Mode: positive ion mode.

spec = Spectrum(id="S1", precursor_mz=654.4904, peak_mz=[81.072,95.087,109.067,137.097,145.031,177.056,178.060,179.064,195.103,233.162,239.128,239.237,271.172,273.187,289.184,290.190,313.277,314.280,347.222,363.221,381.239,507.399,585.453,586.462,601.452,603.466,618.451,619.464], intensity=[952,603,540,567,891,10000,4075,1039,962,506,875,802,511,2095,2013,557,3899,557,1064,611,787,780,1362,535,823,2156,632,3936], label=["C6H9+","C7H11+","","C9H13O+","","","","","","","C13H19O4+","C16H31O+","","C18H25O2+","","C21H24N+","","","C21H31O4+","","","C31H55O5+","","C33H64NO7+ loss of C4H4O","","","",""])
Interpretation: Best ion formula, uncertain: C37H68NO8+. (p = 0.56). Observed at 14.9 min.

spec = Spectrum(id="S2", precursor_mz=554.4398, peak_mz=[71.088,79.054,83.086,93.072,95.087,105.070,129.075,145.101,147.119,161.098,161.134,171.119,189.131,207.141,227.130,281.177,282.179,313.276,314.280,353.309,519.409,519.497,520.417,554.440], intensity=[208,223,219,550,248,363,319,385,1005,280,589,1144,969,3767,715,10000,774,7100,573,248,9502,267,2678,764], label=["","","","C7H9+","","","","","","","","","","","","","","C19H37O3+","","","C32H55O5+ loss of H2O + NH3","","","precursor"])
Interpretation: Best ion formula, uncertain: C32H60NO6+. (p = 0.85). Observed at 15.1 min.

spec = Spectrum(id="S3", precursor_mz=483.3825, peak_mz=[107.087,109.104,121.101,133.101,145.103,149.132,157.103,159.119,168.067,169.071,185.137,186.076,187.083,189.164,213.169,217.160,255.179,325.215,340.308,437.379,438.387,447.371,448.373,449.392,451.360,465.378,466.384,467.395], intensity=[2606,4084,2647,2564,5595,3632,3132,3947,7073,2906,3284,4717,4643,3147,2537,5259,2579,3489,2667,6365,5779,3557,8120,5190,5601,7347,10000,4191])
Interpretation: Neutral losses: CH4O to 451.360, H2S to 449.392, CH2O2 to 437.379. Low-mass fragments fit 107.087 C8H11+. Observed at 14.9 min.

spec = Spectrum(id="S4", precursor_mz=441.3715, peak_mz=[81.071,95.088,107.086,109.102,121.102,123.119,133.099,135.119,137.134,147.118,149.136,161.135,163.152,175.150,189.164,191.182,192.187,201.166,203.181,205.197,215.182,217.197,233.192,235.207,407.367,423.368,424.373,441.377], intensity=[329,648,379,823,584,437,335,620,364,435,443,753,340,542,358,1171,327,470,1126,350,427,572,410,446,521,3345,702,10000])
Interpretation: The ion is C30H49O2+. Observed at 14.9 min.

spec = Spectrum(id="S5", precursor_mz=744.5402, peak_mz=[107.086,109.102,121.104,133.102,135.118,139.113,147.119,161.133,173.135,175.150,187.152,189.166,201.168,203.144,203.183,215.183,217.198,251.165,269.140,339.272,403.343,405.356,421.353,437.345,439.366,441.375,675.512,744.551], intensity=[3140,5586,5156,2739,4165,5859,3040,3621,4128,2791,4360,6611,3596,2678,4924,3127,3496,2969,4402,3628,5522,3408,10000,7803,4663,5728,5488,3271], label=["C8H11+","C8H13+","","","","C9H15O+","","","","","","C14H21+","","C14H19O+","","","","C15H23O3+","","","C23H47O5+","C23H49O5+","C23H49O6+","","","C30H49O2+","C41H71O7+ loss of C3H3NO",""])
Interpretation: Best ion formula, uncertain: C44H74NO8+. (p = 0.59). Observed at 15.2 min.

spec = Spectrum(id="S6", precursor_mz=393.3504, peak_mz=[93.071,95.088,97.101,109.102,133.102,137.132,145.103,147.117,157.101,159.118,171.121,173.134,183.124,185.137,197.135,199.149,211.151,213.163,225.170,239.182,253.198,267.213,281.229,295.242,299.282,309.260,337.291,393.356], intensity=[139,143,189,144,141,164,285,222,707,1082,576,309,149,344,160,348,244,195,282,287,424,156,254,703,236,185,166,10000], label=["C7H9+","","C7H13+","C8H13+","","C10H17+","","","C12H13+","","","C13H17+","","","","C15H19+","","C16H21+","","","","C20H27+","","C22H31+ loss of C7H14","","C23H33+ loss of C6H12","C25H37+ loss of C4H8",""])
Interpretation: Best ion formula, uncertain: C29H45+. (p = 0.74). Observed at 15.0 min.

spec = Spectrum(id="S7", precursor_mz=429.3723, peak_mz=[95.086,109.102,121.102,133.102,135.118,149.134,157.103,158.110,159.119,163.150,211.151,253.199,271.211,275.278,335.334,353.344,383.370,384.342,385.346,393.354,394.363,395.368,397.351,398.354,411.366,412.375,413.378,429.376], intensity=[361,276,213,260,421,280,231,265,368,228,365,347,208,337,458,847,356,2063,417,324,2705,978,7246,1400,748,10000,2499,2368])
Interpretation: C29H49O2+; most likely C29H48O2 as [M+H]+. No structure assigned. Much of the strong signal is not assigned to this ion. Observed at 14.9 min.

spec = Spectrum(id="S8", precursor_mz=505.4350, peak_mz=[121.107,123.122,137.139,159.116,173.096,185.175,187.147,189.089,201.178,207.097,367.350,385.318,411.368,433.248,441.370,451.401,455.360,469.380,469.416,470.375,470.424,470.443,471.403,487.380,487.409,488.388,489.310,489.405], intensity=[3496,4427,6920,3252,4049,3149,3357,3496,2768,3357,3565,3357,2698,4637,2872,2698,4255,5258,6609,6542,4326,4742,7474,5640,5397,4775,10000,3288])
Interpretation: Best ion formula, uncertain: C31H57N2O3+. Another ion of the same compound would help confirm this. Much of the strong signal is not assigned to this ion. Observed at 15.0 min.

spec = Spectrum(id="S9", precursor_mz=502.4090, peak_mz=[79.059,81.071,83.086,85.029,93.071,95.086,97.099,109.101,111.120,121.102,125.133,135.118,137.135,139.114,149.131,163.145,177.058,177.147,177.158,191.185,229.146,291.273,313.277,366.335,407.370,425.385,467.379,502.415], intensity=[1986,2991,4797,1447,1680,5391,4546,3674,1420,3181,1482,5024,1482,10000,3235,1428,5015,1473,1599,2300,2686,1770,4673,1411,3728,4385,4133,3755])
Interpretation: Low-mass fragments fit 125.133 C9H17+, 97.099 C7H13+, 95.086 C7H11+, 93.071 C7H9+, 85.029 C4H5O2+, 83.086 C6H11+, 81.071 C6H9+. Observed at 15.2 min.

spec = Spectrum(id="S10", precursor_mz=518.4191, peak_mz=[95.087,109.102,121.102,123.118,137.134,149.136,161.133,163.150,175.151,177.166,187.151,189.166,191.184,201.167,203.183,215.183,217.198,229.198,241.198,289.220,301.223,407.371,408.377,441.377,467.394,468.398,483.388,484.389], intensity=[956,1761,897,1037,814,981,1123,981,823,803,1165,1000,820,1036,1289,968,847,1700,1083,2500,1322,4395,831,3262,6865,1385,10000,1560], label=["C7H11+","C8H13+","","","","","","","","","","","","","","","","","","","","C30H47+","","","","","C32H51O3+ loss of H2O + NH3",""])
Interpretation: Best ion formula, uncertain: C32H56NO4+. (p = 0.89). Observed at 15.1 min.

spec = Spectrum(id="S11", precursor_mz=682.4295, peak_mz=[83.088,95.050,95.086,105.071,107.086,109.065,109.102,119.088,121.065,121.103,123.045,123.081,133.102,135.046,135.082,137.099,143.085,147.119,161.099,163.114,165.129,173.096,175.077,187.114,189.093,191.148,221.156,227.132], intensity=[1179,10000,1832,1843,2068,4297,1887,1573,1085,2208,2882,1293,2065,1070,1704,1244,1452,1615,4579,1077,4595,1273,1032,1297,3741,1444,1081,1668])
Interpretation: Low-mass fragments fit 109.102 C8H13+, 107.086 C8H11+, 95.086 C7H11+. Observed at 15.1 min.

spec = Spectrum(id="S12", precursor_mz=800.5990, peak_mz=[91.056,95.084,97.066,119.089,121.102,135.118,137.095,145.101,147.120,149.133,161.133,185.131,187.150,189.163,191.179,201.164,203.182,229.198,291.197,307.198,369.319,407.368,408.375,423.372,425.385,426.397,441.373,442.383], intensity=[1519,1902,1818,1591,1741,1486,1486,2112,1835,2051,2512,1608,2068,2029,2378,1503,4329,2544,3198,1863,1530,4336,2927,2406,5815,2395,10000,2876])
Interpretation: No annotation. Observed at 15.0 min.

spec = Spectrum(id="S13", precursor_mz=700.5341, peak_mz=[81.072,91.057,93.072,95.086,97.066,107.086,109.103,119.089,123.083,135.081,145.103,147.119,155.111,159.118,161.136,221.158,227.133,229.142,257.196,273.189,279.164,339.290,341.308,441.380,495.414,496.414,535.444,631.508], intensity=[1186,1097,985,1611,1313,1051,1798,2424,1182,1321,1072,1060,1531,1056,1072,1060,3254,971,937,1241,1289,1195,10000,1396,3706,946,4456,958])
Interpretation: Low-mass fragments fit 109.103 C8H13+, 97.066 C6H9O+. Observed at 15.1 min.

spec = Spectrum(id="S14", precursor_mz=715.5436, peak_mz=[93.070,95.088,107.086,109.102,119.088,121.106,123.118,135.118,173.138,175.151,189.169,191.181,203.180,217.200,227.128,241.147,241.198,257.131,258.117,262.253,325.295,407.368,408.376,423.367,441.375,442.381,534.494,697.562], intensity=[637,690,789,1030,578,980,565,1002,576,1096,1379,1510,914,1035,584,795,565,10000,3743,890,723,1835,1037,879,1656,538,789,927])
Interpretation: Low-mass fragments fit 109.102 C8H13+, 107.086 C8H11+, 93.070 C7H9+. Observed at 14.9 min.

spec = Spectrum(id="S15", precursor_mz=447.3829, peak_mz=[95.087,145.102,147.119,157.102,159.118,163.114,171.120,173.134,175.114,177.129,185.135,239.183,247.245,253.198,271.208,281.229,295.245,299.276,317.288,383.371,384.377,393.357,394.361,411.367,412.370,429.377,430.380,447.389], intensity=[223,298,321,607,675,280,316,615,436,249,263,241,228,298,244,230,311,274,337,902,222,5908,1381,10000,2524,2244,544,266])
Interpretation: The ion is C29H51O3+. Another ion of the same compound would help confirm this. Observed at 14.9 min.

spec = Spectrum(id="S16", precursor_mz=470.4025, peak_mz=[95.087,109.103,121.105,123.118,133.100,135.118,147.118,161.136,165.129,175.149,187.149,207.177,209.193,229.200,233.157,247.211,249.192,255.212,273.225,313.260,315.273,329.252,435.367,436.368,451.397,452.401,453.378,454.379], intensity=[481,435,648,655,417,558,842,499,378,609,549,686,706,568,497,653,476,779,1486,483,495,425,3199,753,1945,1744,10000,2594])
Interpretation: Neutral losses: NH3 to 453.378, H2O + NH3 to 435.367. Observed at 15.2 min.

spec = Spectrum(id="S17", precursor_mz=467.3845, peak_mz=[83.089,109.101,111.117,139.150,159.120,175.151,203.182,205.163,225.166,229.199,231.214,243.179,245.191,265.203,271.205,309.224,311.241,327.230,363.310,364.319,381.318,413.348,431.362,432.365,433.386,449.382,449.438,450.383], intensity=[572,1082,566,634,811,598,556,660,698,703,816,588,620,556,674,856,1272,561,4387,639,566,910,3453,1114,770,10000,773,2389], label=["","C8H13+","C8H15+","C10H19+","","","","","C17H21+","","","","C17H25O+","","C19H27O+","C22H29O+","","C22H31O2+","","","C27H41O+ loss of C5H10O","","C32H47+ loss of 2 H2O","","","C32H49O+ loss of H2O","",""])
Interpretation: Best ion formula, uncertain: C32H51O2+. This scan alone may not settle the call. (p = 0.66). Observed at 14.9 min.

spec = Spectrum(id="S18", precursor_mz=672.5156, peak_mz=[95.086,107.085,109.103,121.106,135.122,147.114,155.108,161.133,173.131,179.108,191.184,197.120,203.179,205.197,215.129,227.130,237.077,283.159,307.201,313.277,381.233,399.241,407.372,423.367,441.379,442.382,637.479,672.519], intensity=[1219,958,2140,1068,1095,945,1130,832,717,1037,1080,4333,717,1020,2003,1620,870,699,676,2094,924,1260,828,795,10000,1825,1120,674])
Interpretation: Neutral losses: H2O + NH3 to 637.479. Low-mass fragments fit 155.108 C9H15O2+, 109.103 C8H13+, 95.086 C7H11+. Observed at 15.2 min.

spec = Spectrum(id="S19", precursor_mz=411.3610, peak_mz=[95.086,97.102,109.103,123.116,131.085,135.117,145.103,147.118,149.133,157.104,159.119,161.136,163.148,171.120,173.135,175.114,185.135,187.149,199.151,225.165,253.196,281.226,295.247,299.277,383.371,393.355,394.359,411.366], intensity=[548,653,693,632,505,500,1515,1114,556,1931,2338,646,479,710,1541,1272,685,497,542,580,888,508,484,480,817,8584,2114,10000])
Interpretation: The ion is C29H47O+. Observed at 14.9 min.

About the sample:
Source given for the study: eudicotyledons
Instrument: Maxis II q-TOF
Preparation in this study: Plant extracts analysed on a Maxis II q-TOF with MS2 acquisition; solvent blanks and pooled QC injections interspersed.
Title: Various plant parts
Accession: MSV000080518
